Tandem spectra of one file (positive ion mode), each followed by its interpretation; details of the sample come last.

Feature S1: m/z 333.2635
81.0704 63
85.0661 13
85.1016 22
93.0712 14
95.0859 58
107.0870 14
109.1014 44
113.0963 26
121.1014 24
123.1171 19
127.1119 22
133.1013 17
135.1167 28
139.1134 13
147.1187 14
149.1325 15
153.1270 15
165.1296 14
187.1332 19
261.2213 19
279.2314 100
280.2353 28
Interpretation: C18H37O5+; most likely C18H36O5 as [M+H]+. No structure assigned. Class: Fatty Acyls. Retention time: 4.8 min.
Structure candidates for C18H36O5 [M+H]+, most likely first: 9,11,12-trihydroxyoctadecanoic acid, CCCCCCC(O)C(O)CC(O)CCCCCCCC(=O)O, p=9%; 10,11,12-trihydroxyoctadecanoic acid, CCCCCCC(O)C(O)C(O)CCCCCCCCC(=O)O, p=6%; 9,10,12-trihydroxyoctadecanoic acid, CCCCCCC(O)CC(O)C(O)CCCCCCCC(=O)O, p=5%; none of these, p=80%
Annotated peaks: m/z 279.2314 C18H31O2+; m/z 261.2213 C18H29O+; m/z 187.1332 C10H19O3+; m/z 165.1296 C11H17O+; m/z 153.1270 C10H17O+; m/z 149.1325 C11H17+; m/z 147.1187 C11H15+; m/z 139.1134 C9H15O+; m/z 135.1167 C10H15+; m/z 133.1013 C10H13+; m/z 127.1119 C8H15O+; m/z 123.1171 C9H15+; m/z 121.1014 C9H13+; m/z 113.0963 C7H13O+; m/z 109.1014 C8H13+; m/z 107.0870 C8H11+; m/z 95.0859 C7H11+; m/z 93.0712 C7H9+; m/z 85.1016 C6H13+; m/z 85.0661 C5H9O+; m/z 81.0704 C6H9+

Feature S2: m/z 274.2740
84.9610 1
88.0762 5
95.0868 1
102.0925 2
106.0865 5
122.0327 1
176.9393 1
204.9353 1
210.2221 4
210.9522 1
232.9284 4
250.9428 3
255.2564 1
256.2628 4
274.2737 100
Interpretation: Composition C16H36NO2+; not identified further. Class: Fatty Acyls. A better scan would help confirm this. Retention time: 4.8 min.
Annotated peaks: m/z 274.2737 C16H36NO2+ (precursor); m/z 256.2628 C16H34NO+; m/z 210.2221 C14H28N+; m/z 95.0868 C7H11+

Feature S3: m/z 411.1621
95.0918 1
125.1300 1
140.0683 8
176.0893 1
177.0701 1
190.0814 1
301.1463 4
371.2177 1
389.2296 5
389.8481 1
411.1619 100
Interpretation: Composition C18H28NaO9+; not identified further. Another ion of the same compound would help confirm this. Retention time: 4.9 min.

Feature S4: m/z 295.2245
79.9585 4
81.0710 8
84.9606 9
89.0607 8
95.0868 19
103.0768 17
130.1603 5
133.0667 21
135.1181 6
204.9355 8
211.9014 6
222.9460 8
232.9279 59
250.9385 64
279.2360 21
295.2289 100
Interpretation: Composition C18H31O3+; not identified further. A better scan would help confirm this. Retention time: 4.9 min.

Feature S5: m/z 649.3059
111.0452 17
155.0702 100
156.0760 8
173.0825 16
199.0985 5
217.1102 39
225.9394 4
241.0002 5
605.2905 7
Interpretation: Ion formula probably C30H49O15+. Retention time: 4.9 min.
Structure candidates for C30H48O15 [M+H]+, most likely first: O=C1CCCCC(=O)OCCOCCOC(=O)CCCCC(=O)OCCOCCOC(=O)CCCCC(=O)OCCOCCO1 (in silico), p=22%; none of these, p=78%
Annotated peaks: m/z 241.0002 C9H5O8+; m/z 199.0985 C10H15O4+; m/z 173.0825 C8H13O4+; m/z 155.0702 C8H11O3+; m/z 111.0452 C6H7O2+

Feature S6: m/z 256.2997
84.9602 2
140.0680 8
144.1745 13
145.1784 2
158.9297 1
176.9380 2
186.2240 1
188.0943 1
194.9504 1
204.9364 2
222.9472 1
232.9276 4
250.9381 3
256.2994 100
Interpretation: Composition C17H38N+; not identified further. A better scan would help confirm this. Retention time: 4.9 min.

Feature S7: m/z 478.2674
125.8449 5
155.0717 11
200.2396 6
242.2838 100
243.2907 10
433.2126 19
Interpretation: Ion formula probably C22H40NO10+. A better scan would help confirm this. Retention time: 5.0 min.
Annotated peaks: m/z 433.2126 C20H33O10+; m/z 242.2838 C16H36N+; m/z 200.2396 C13H30N+; m/z 155.0717 C8H11O3+

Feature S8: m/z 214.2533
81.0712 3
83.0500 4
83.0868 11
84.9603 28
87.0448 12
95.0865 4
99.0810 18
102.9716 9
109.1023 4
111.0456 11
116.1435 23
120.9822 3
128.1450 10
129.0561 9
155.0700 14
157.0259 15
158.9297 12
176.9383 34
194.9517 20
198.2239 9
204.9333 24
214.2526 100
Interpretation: Ion formula probably C14H32N+. The call may need more than this one scan. Retention time: 5.0 min.

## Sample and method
Sample origin: Homo sapiens
Mass spectrometer: Q Exactive
Study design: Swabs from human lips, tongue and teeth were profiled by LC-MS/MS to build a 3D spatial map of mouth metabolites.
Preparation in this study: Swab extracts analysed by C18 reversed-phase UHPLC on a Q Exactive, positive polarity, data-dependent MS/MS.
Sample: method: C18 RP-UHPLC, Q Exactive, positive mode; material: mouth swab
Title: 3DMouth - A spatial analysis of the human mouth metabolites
